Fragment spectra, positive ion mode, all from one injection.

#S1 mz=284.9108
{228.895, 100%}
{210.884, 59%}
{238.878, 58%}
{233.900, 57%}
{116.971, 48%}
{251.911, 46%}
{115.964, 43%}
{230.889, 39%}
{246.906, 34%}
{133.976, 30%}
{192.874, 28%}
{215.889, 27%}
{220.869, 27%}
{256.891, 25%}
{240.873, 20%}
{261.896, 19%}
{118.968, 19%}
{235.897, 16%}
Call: Reads as inorganic or metal-containing ion. Estimated probability 0.80. RT = 682 s

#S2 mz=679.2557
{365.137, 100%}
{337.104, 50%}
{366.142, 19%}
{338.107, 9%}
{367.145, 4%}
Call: Candidate ion formulas, none certain: C40H39O10+, score 0.17. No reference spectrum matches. RT = 555 s

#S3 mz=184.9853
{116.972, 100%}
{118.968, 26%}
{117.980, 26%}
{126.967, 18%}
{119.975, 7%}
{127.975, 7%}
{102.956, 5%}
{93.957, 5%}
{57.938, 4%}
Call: Reads as inorganic or metal-containing ion. Estimated probability 0.80. RT = 698 s

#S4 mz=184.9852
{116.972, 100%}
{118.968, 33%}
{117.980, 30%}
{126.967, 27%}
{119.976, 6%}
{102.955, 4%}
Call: Reads as inorganic or metal-containing ion. Estimated probability 0.80. RT = 635 s

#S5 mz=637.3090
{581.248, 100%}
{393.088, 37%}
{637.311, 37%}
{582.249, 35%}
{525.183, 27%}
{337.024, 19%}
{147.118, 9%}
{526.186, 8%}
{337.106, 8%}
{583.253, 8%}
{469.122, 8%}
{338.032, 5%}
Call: Losses from the precursor: C4H8 to 581.248. Candidate ion formulas, none certain: C29H49O15+, score 0.42. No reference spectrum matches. RT = 499 s

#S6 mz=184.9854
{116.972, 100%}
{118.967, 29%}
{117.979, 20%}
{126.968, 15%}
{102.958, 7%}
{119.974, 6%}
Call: Reads as inorganic or metal-containing ion. Estimated probability 0.80. RT = 668 s

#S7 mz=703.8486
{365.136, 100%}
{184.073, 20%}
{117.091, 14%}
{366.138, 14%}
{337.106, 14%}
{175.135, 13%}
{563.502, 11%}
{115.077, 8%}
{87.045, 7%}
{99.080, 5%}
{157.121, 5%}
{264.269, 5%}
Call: By mass alone: 115.077 C6H11O2+, 87.045 C4H7O2+. Formula: undetermined. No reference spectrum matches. RT = 578 s

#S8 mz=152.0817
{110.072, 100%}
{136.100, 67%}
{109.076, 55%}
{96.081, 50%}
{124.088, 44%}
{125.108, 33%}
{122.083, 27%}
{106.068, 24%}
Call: Losses from the precursor: HNCO to 109.076. C7H10N3O+; most likely C7H9N3O as [M+H]+. No structure assigned. Estimated probability 0.87. RT = 724 s.
Candidates for C7H11N3O2 [M+H-H2O]+, with the chance of each: 1-Methyl-L-histidine, Cn1cnc(CC(N)C(=O)O)c1: 0.17; other: 0.83

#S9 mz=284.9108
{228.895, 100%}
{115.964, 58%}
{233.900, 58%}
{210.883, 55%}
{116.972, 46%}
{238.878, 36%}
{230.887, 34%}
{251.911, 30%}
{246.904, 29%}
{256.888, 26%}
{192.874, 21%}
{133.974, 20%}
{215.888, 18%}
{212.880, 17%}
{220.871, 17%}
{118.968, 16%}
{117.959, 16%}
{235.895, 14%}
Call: Reads as inorganic or metal-containing ion. Estimated probability 0.80. RT = 649 s

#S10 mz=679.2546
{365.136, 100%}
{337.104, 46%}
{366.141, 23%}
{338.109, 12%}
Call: Candidate ion formulas, none certain: C40H39O10+, score 0.14. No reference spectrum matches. RT = 653 s

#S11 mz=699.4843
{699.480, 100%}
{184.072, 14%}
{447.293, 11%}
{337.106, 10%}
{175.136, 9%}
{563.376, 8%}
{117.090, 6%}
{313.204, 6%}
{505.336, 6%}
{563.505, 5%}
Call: A weak lead: PC 30:4, C38H68NO8P, [M+H]+. What was isolated is the M+1 isotope of that ion. Estimated probability 0.54. RT = 541 s

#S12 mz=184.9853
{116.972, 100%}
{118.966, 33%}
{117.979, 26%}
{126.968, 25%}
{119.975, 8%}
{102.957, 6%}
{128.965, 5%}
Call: Reads as inorganic or metal-containing ion. Estimated probability 0.80. RT = 636 s

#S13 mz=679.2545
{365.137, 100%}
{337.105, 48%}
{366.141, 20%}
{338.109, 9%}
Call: Candidate ion formulas, none certain: C40H39O10+, score 0.15. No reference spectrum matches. RT = 620 s

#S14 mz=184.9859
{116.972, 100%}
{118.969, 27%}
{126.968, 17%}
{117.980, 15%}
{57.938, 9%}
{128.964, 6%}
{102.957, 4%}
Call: Reads as inorganic or metal-containing ion. Estimated probability 0.80. RT = 611 s

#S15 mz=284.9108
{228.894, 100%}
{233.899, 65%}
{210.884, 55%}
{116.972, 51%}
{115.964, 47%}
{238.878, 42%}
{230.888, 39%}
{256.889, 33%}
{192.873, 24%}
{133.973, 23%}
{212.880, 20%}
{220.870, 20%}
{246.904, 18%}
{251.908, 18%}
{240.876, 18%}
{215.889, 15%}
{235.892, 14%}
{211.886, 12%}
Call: Reads as inorganic or metal-containing ion. Estimated probability 0.80. RT = 715 s

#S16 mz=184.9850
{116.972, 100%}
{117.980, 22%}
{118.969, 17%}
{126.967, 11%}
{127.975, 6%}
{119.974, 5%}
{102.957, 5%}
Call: Reads as inorganic or metal-containing ion. Estimated probability 0.80. RT = 616 s

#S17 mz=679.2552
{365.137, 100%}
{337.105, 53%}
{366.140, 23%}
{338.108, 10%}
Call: Candidate ion formulas, none certain: C40H39O10+, score 0.18. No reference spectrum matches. RT = 524 s

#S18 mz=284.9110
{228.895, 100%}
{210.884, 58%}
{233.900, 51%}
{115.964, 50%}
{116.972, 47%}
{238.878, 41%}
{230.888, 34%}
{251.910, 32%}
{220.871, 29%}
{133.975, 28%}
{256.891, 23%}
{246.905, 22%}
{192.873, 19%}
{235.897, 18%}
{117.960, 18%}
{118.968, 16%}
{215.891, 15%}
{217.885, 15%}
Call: Reads as inorganic or metal-containing ion. Estimated probability 0.80. RT = 618 s

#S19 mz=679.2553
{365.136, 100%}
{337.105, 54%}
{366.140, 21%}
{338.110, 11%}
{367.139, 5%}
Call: Candidate ion formulas, none certain: C40H39O10+, score 0.13. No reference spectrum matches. RT = 684 s

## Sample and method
Source: Homo sapiens
Acquired on: maXis
Preparation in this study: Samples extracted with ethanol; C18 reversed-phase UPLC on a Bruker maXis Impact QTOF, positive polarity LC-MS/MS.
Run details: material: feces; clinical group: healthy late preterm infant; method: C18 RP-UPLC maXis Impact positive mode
